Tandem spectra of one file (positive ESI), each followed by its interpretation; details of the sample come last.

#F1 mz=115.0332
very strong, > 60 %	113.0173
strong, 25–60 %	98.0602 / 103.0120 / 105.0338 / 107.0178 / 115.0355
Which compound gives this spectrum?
Ion formula probably C4H7N2S+. Observed at 223 s.

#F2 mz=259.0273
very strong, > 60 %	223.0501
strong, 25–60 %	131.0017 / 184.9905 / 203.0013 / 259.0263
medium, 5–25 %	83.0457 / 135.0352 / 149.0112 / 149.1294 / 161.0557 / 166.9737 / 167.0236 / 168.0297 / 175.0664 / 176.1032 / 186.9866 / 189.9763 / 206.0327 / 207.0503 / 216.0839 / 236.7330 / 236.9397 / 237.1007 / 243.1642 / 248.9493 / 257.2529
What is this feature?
Probably not a sample metabolite as such: iron adduct ion, FeC9H15O5+. This scan alone may not settle the call. Observed at 348 s.

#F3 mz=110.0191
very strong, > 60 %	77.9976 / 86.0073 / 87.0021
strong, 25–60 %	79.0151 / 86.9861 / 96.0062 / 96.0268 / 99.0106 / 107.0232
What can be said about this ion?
Probably not a sample metabolite as such: magnesium adduct ion, MgC2H7O2Na+. This scan alone may not settle the call. Observed at 446 s.

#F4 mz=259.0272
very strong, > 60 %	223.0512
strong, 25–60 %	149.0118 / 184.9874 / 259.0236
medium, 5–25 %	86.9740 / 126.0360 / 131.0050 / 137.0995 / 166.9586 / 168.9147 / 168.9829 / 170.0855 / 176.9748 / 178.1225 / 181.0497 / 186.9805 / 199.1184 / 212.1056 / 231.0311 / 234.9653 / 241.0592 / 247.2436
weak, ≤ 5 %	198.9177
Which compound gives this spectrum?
Mass differences fit CO to 231.0311, HCl to 223.0512. No formula scored well. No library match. Observed at 456 s.

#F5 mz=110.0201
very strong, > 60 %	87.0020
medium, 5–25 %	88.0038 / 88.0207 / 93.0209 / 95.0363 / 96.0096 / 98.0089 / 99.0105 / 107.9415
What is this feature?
Probably not a sample metabolite as such: magnesium adduct ion, MgC2H7O2Na+. This scan alone may not settle the call. Observed at 483 s.

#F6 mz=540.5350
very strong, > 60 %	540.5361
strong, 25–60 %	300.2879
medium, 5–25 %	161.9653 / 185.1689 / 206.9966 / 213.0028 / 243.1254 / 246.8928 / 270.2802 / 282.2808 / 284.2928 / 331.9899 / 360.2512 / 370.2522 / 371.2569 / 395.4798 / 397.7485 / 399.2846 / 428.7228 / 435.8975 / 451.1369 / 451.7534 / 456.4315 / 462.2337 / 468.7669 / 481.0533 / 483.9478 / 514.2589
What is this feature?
Formula candidates: C34H70NO3+ 0.12. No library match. Observed at 492 s.

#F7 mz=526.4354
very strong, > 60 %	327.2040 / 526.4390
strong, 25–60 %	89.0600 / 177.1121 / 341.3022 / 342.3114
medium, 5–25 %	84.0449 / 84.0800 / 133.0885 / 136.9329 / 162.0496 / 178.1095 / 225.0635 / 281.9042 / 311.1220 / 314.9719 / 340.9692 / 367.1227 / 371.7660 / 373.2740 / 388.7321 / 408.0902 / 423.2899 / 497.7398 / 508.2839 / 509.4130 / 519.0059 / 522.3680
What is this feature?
Low-mass fragments fit 89.0600 C4H9O2+, 84.0800 C5H10N+, 84.0449 C4H6NO+. Often a marker: 89.0600 (polyethylene glycol unit), 84.0449 (glutamate or glutamine fragment); isomers are possible. No formula scored well. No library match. Observed at 550 s.

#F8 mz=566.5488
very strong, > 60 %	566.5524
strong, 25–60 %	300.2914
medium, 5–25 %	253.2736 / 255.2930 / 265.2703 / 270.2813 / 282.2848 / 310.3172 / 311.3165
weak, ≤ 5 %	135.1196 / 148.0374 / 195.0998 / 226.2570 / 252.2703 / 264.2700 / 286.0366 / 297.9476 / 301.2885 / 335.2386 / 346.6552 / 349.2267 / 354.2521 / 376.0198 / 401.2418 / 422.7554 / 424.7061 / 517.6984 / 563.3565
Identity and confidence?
Ion formula probably C36H72NO3+. Observed at 557 s.
Possible structures for C36H71NO3 [M+H]+ (probability): CCCCCCCCCCCCCCCCCC(=O)NCCCCCCCCCCCCCCCCCC(=O)O, p=0.14 | something else, p=0.86
Fragment ions: 252.2703 C17H34N+ | 264.2700 C18H34N+ | 270.2813 C17H36NO+ | 300.2914 C18H38NO2+ | 301.2885 C22H37+ | 566.5524 precursor

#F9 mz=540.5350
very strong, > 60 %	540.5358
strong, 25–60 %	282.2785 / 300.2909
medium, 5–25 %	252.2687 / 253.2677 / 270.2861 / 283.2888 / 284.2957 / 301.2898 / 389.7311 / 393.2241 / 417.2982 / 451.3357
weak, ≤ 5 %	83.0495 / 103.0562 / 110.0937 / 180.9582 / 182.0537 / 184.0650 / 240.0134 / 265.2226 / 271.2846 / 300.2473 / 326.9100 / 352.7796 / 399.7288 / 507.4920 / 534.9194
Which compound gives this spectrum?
Ion formula probably C34H70NO3+. Observed at 563 s.
Fragment ions: 83.0495 C5H7O+ | 252.2687 C17H34N+ | 282.2785 C18H36NO+ | 284.2957 C18H38NO+ | 300.2909 C18H38NO2+ | 540.5358 precursor

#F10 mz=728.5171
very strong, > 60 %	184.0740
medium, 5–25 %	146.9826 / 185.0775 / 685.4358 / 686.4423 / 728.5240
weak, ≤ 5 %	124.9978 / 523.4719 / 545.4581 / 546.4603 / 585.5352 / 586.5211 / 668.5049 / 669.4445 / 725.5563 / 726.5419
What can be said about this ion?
Ion formula probably C38H76NNaO8P+. Class: Glycerophospholipids. Observed at 645 s.

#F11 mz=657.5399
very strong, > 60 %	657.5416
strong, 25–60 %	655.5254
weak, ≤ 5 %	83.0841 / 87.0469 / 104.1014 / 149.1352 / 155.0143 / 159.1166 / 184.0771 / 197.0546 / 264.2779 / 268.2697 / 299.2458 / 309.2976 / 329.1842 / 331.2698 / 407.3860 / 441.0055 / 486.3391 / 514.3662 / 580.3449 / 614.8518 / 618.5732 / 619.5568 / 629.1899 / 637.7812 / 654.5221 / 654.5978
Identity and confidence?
Low-mass fragments fit 83.0841 C6H11+. Formula candidates: C37H73N2O7+ 0.08. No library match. Observed at 661 s.

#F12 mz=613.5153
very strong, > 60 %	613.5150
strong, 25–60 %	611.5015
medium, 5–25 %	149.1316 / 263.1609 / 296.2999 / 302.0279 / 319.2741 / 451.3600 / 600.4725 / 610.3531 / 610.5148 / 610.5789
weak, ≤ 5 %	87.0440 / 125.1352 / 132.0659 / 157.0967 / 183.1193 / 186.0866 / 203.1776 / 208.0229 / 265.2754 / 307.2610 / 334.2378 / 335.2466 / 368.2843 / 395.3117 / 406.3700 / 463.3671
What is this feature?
Ion formula probably C38H70NaO4+. The call may need more than this one scan. Observed at 669 s.

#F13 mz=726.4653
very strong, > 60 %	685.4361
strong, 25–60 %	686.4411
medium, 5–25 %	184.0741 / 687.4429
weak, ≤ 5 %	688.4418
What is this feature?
Formula candidates: C35H68NO14+ 0.12. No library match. Observed at 693 s.

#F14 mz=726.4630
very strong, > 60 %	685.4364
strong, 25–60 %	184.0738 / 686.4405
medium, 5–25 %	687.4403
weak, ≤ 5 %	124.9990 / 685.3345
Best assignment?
Formula candidates: C35H68NO14+ 0.17. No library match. Observed at 725 s.

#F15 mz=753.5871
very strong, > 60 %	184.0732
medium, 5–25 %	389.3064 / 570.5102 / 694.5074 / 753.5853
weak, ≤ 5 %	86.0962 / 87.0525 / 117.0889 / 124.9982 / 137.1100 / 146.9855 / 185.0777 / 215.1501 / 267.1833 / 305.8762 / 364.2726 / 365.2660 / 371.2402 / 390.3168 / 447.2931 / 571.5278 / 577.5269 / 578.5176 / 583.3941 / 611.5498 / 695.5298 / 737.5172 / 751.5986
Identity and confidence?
Ion formula probably C41H83N2NaO6P+. Another ion of the same compound would help confirm this. Observed at 728 s.
Fragment ions: 694.5074 C38H74NNaO6P+ (loss of C3H9N) | 695.5298 C39H77NaO6P+ (loss of C2H6N2) | 753.5853 precursor

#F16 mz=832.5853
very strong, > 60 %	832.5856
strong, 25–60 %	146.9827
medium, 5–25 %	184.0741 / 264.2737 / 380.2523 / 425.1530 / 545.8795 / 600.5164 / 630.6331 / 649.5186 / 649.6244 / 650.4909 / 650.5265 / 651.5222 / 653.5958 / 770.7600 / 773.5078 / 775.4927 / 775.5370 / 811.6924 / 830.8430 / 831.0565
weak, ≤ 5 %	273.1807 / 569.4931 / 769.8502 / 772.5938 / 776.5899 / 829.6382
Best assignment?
Ion C48H83NO8P+, likely [M+H]+ of C48H82NO8P; structure open. Class: Glycerophospholipids. Observed at 856 s.
Fragment ions: 146.9827 C4H4O4P+ | 569.4931 C38H65O3+ | 649.6244 C46H81O+ (loss of C2H2NO7P) | 773.5078 C45H74O8P+ (loss of C3H9N) | 776.5899 C46H83NO6P+ (loss of C2O2) | 832.5856 precursor

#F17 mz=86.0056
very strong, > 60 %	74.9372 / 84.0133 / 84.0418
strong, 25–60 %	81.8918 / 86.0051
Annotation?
Ion formula probably C3H4NS+. Observed at 898 s.

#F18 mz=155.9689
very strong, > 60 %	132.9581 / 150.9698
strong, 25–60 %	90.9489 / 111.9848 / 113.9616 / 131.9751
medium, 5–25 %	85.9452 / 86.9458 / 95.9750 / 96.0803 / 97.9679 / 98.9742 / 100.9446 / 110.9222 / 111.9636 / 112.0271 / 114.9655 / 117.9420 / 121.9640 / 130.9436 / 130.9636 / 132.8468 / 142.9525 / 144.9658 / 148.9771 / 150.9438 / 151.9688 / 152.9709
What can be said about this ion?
Reads as inorganic or metal-containing ion. Observed at 900 s.

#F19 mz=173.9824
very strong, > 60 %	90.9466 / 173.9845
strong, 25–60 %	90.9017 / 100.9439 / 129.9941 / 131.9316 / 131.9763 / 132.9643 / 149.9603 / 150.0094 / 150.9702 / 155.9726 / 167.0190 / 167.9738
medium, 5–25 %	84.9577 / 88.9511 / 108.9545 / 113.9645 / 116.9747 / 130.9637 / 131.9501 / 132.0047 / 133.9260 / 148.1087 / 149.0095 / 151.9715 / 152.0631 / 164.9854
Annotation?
Reads as inorganic or metal-containing ion. This scan alone may not settle the call. Observed at 901 s.

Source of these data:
Mass spectrometer: maXis
Sample: run type: blank
Project: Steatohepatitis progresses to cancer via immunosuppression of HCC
